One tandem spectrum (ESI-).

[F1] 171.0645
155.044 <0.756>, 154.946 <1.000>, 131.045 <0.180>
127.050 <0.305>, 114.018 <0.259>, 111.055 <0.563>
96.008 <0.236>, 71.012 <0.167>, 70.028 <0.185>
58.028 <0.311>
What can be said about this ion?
Low-mass fragments fit 114.018 C4H4NO3-. Formula: undetermined. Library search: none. Eluted at 5.4 min. CE 35.

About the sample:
Species: Mus musculus
MS platform: Thermo Q Exactive Orbitrap
Preparation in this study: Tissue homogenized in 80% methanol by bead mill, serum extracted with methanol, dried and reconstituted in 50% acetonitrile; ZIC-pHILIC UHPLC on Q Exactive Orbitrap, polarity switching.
Sample: genotype: wild type dam; health: normal pregnancy (euglycemic); material: fetal brain; treatment: 13C-glucose infusion of dam for 3 hours; time: embryonic day 12
Study: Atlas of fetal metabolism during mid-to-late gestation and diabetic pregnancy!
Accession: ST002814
